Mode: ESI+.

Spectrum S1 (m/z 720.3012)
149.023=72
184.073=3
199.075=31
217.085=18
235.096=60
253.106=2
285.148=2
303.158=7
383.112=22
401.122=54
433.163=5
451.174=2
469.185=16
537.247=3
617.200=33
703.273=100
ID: Tentative composition C39H46NO12+. Estimated probability 0.69. Observed at 1168 s.
Peak assignments: 703.273 = C39H43O12+ loss of NH3; 617.200 = C34H33O11+ loss of C5H13NO; 469.185 = C26H29O8+; 433.163 = C26H25O6+; 401.122 = C21H21O8+; 383.112 = C21H19O7+; 303.158 = C18H23O4+; 235.096 = C13H15O4+; 217.085 = C13H13O3+; 199.075 = C13H11O2+; 149.023 = C8H5O3+

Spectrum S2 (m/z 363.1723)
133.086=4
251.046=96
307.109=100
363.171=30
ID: Ion C20H28O4P+, likely [M+H]+ of C20H27O4P; structure open. Estimated probability 0.72. Observed at 1169 s.
Chance of each structure for C20H27O4P [M+H]+: bis(4-tert-butylphenyl) hydrogen phosphate, CC(C)(C)c1ccc(OP(=O)(O)Oc2ccc(C(C)(C)C)cc2)cc1: 28%; bis(2-tert-butylphenyl) hydrogen phosphate, CC(C)(C)c1ccccc1OP(=O)(O)Oc1ccccc1C(C)(C)C: 8%; other: 64%
Peak assignments: 363.171 = C20H28O4P+ precursor; 307.109 = C16H20O4P+ loss of C4H8; 251.046 = C12H12O4P+ loss of C8H16

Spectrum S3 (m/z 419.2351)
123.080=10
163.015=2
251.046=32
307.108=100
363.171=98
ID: [M+H]+ of C24H35O4P; a weak lead is CC(C)(C)c1ccc(OP(=O)(O)Oc2ccccc2C(C)(C)C)c(C(C)(C)C)c1 or something close to it. Estimated probability 0.50. Observed at 1174 s.
Chance of each structure for C24H35O4P [M+H]+: CC(C)(C)c1ccc(OP(=O)(O)Oc2ccccc2C(C)(C)C)c(C(C)(C)C)c1: 13%; CC(C)(C)c1ccc(OP(=O)(O)Oc2ccc(C(C)(C)C)cc2C(C)(C)C)cc1 (in silico): 5%; other: 82%
Peak assignments: 363.171 = C20H28O4P+ loss of C4H8; 307.108 = C16H20O4P+ loss of C8H16; 251.046 = C12H12O4P+ loss of C12H24; 123.080 = C8H11O+

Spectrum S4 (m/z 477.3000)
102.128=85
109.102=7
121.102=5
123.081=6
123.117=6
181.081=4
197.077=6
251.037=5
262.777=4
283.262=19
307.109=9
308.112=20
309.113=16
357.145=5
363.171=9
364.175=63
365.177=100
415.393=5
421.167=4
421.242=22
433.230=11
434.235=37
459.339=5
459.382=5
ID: Small ions: 123.117 C9H15+, 123.081 C8H11O+, 109.102 C8H13+, 102.128 C6H16N+. Observed at 1177 s.

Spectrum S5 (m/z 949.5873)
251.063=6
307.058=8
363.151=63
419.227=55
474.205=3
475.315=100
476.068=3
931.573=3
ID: Tentative composition C56H87O8P2+. A better scan would help confirm this. Estimated probability 0.74. Observed at 1179 s.
Chance of each structure for C28H43O4P [2M+H]+: bis(2,4-ditert-butylphenyl) hydrogen phosphate, CC(C)(C)c1ccc(OP(=O)(O)Oc2ccc(C(C)(C)C)cc2C(C)(C)C)c(C(C)(C)C)c1: 29%; bis(2,6-ditert-butylphenyl) hydrogen phosphate, CC(C)(C)c1cccc(C(C)(C)C)c1OP(=O)(O)Oc1c(C(C)(C)C)cccc1C(C)(C)C: 3%; other: 68%

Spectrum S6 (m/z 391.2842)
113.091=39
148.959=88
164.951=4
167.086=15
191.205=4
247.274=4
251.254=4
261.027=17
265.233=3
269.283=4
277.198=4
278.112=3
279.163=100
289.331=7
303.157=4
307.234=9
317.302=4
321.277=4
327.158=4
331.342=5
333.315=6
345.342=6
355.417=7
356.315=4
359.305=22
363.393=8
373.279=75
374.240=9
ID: Ion C24H39O4+, likely [M+H]+ of C24H38O4; structure open. Some main peaks are unassigned, so the spectrum may be mixed. Observed at 1190 s.

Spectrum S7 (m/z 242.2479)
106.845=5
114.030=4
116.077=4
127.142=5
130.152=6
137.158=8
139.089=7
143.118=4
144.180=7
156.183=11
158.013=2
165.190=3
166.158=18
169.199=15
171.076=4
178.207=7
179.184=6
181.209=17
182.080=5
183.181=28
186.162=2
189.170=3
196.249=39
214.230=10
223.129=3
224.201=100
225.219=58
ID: Tentative composition C15H32NO+. Some main peaks are unassigned, so the spectrum may be mixed. Observed at 1194 s.

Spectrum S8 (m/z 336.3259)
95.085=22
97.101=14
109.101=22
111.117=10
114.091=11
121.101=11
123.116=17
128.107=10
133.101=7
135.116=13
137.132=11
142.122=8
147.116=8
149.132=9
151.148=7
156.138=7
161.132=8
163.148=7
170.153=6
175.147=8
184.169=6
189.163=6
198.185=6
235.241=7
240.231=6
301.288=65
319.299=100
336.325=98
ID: A weak lead: FA 22:2 amide, C22H41NO, [M+H]+. Estimated probability 0.81. Observed at 1194 s.
Peak assignments: 336.325 = C22H42NO+ precursor; 319.299 = C22H39O+ loss of NH3; 301.288 = C22H37+ loss of H2O + NH3; 240.231 = C15H30NO+ loss of C7H12; 235.241 = C17H31+ loss of C5H11NO; 198.185 = C12H24NO+ loss of C10H18; 184.169 = C11H22NO+ loss of C11H20; 175.147 = C13H19+ loss of C9H23NO; 170.153 = C10H20NO+ loss of C12H22; 163.148 = C12H19+ loss of C10H23NO; 161.132 = C12H17+ loss of C10H25NO; 156.138 = C9H18NO+ loss of C13H24; 151.148 = C11H19+ loss of C11H23NO; 149.132 = C11H17+ loss of C11H25NO; 147.116 = C11H15+ loss of C11H27NO; 142.122 = C8H16NO+ loss of C14H26; 137.132 = C10H17+ loss of C12H25NO; 135.116 = C10H15+; 133.101 = C10H13+; 128.107 = C7H14NO+; 123.116 = C9H15+; 121.101 = C9H13+; 114.091 = C6H12NO+; 111.117 = C8H15+; 109.101 = C8H13+; 97.101 = C7H13+; 95.085 = C7H11+

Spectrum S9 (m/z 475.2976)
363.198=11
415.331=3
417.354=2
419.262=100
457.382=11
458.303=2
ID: The ion is C28H44O4P+. A better scan would help confirm this. Some main peaks are unassigned, so the spectrum may be mixed. Observed at 1205 s.

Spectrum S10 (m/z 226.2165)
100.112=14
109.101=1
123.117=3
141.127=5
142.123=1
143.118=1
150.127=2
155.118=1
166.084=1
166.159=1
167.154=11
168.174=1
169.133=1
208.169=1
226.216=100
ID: Tentative composition C14H28NO+. A better scan would help confirm this. Estimated probability 0.74. Observed at 1206 s.
Peak assignments: 226.216 = C14H28NO+ precursor; 168.174 = C11H22N+ loss of C3H6O; 166.159 = C11H20N+ loss of C3H8O; 142.123 = C8H16NO+ loss of C6H12; 141.127 = C9H17O+ loss of C5H11N; 123.117 = C9H15+ loss of C5H13NO; 100.112 = C6H14N+ loss of C8H14O

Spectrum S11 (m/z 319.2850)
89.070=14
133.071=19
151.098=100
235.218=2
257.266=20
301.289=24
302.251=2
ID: The ion is C18H39O4+. A better scan would help confirm this. Some main peaks are unassigned, so the spectrum may be mixed. Observed at 1214 s.

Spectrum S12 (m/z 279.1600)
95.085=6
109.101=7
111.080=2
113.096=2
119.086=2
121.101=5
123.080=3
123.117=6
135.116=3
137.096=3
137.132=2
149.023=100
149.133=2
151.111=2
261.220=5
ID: Ion C16H23O4+, likely [M+H]+ of C16H22O4; structure open. Class: Benzene and substituted derivatives. Estimated probability 0.94. Observed at 1229 s.
Chance of each structure for C16H22O4 [M+H]+: Dibutyl phthalate, CCCCOC(=O)c1ccccc1C(=O)OCCCC: 30%; Diisobutyl phthalate, CC(C)COC(=O)c1ccccc1C(=O)OCC(C)C: 7%; MEHP, CCCCC(CC)COC(=O)c1ccccc1C(=O)O: 5%; other: 58%
Peak assignments: 149.023 = C8H5O3+ loss of C8H18O; 123.117 = C9H15+ loss of C7H8O4; 121.101 = C9H13+ loss of C7H10O4; 109.101 = C8H13+ loss of C8H10O4; 95.085 = C7H11+ loss of C9H12O4

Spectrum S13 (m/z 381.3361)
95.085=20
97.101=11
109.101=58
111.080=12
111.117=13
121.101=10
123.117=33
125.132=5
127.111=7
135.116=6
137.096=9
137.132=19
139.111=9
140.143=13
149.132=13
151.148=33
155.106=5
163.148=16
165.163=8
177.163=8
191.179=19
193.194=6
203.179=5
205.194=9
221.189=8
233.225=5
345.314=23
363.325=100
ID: Ion C24H45O3+, likely [M+H]+ of C24H44O3; structure open. Estimated probability 0.81. Observed at 1230 s.
Peak assignments: 363.325 = C24H43O2+ loss of H2O; 345.314 = C24H41O+ loss of 2 H2O; 233.225 = C17H29+ loss of C7H16O3; 221.189 = C15H25O+ loss of C9H20O2; 205.194 = C15H25+ loss of C9H20O3; 203.179 = C15H23+ loss of C9H22O3; 193.194 = C14H25+ loss of C10H20O3; 191.179 = C14H23+ loss of C10H22O3; 177.163 = C13H21+; 165.163 = C12H21+; 163.148 = C12H19+; 155.106 = C9H15O2+; 151.148 = C11H19+; 149.132 = C11H17+; 139.111 = C9H15O+; 137.132 = C10H17+; 137.096 = C9H13O+; 135.116 = C10H15+; 127.111 = C8H15O+; 125.132 = C9H17+; 123.117 = C9H15+; 121.101 = C9H13+; 111.117 = C8H15+; 111.080 = C7H11O+; 109.101 = C8H13+; 97.101 = C7H13+; 95.085 = C7H11+

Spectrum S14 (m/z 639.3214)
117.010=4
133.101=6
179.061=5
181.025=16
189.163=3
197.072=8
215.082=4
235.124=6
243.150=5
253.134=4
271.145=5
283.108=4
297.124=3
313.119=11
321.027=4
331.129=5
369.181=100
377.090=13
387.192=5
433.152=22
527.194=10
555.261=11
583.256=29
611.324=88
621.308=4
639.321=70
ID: Precursor loses CO to 611.324, C4H8 to 583.256. Small ions: 133.101 C10H13+. Observed at 1247 s.

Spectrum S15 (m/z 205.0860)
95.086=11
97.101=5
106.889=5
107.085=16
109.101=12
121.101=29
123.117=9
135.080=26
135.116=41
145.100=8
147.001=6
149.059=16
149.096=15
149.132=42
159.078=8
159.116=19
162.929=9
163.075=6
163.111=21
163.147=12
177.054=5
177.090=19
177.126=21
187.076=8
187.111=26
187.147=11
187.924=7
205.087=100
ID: The ion is C12H13O3+. A better scan would help confirm this. Observed at 1249 s.

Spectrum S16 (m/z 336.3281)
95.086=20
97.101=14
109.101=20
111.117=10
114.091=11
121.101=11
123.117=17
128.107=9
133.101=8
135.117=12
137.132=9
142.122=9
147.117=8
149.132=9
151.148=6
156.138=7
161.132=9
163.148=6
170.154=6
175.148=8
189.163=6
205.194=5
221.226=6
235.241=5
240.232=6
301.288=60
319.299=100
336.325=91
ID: The ion is C22H42NO+. Estimated probability 0.99. Observed at 1254 s.
Peak assignments: 336.325 = C22H42NO+ precursor; 319.299 = C22H39O+ loss of NH3; 301.288 = C22H37+ loss of H2O + NH3; 240.232 = C15H30NO+ loss of C7H12; 235.241 = C17H31+ loss of C5H11NO; 221.226 = C16H29+ loss of C6H13NO; 205.194 = C15H25+ loss of C7H17NO; 175.148 = C13H19+ loss of C9H23NO; 170.154 = C10H20NO+ loss of C12H22; 163.148 = C12H19+ loss of C10H23NO; 161.132 = C12H17+ loss of C10H25NO; 156.138 = C9H18NO+ loss of C13H24; 151.148 = C11H19+ loss of C11H23NO; 149.132 = C11H17+ loss of C11H25NO; 147.117 = C11H15+ loss of C11H27NO; 142.122 = C8H16NO+ loss of C14H26; 137.132 = C10H17+ loss of C12H25NO; 135.117 = C10H15+; 133.101 = C10H13+; 128.107 = C7H14NO+; 123.117 = C9H15+; 121.101 = C9H13+; 114.091 = C6H12NO+; 111.117 = C8H15+; 109.101 = C8H13+; 97.101 = C7H13+; 95.086 = C7H11+

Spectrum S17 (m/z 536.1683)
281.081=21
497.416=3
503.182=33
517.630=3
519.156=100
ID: Likely siloxane background ion. A better scan would help confirm this. Estimated probability 0.93. Observed at 1257 s.

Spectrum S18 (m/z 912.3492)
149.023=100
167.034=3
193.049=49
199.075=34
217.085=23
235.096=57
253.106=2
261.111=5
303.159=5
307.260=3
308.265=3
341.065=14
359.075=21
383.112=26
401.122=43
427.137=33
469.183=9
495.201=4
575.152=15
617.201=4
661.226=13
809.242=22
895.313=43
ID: Ion C49H54NO16+, likely [M+NH4]+ of C49H50O16; structure open. Estimated probability 0.86. Observed at 1257 s.
Peak assignments: 895.313 = C49H51O16+ loss of NH3; 809.242 = C44H41O15+ loss of C5H13NO; 661.226 = C36H37O12+; 617.201 = C34H33O11+; 575.152 = C31H27O11+; 469.183 = C26H29O8+; 427.137 = C23H23O8+; 401.122 = C21H21O8+; 383.112 = C21H19O7+; 359.075 = C18H15O8+; 341.065 = C18H13O7+; 303.159 = C18H23O4+; 261.111 = C15H17O4+; 235.096 = C13H15O4+; 217.085 = C13H13O3+; 199.075 = C13H11O2+; 193.049 = C10H9O4+; 149.023 = C8H5O3+

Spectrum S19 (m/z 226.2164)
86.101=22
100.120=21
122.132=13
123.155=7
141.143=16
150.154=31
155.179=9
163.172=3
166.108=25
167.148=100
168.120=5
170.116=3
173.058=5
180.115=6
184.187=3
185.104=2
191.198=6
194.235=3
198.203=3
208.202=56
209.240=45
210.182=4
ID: Tentative composition C14H28NO+. Some main peaks are unassigned, so the spectrum may be mixed. Observed at 1267 s.

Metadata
Organism: Homo sapiens
Mass spectrometer: LTQ Orbitrap Velos
Time: 0 h
Method: lipidomics LC-MS/MS, HSST3 column, positive mode
Treatment: icMERS-CoV infection
Material: primary lung fibroblasts
Data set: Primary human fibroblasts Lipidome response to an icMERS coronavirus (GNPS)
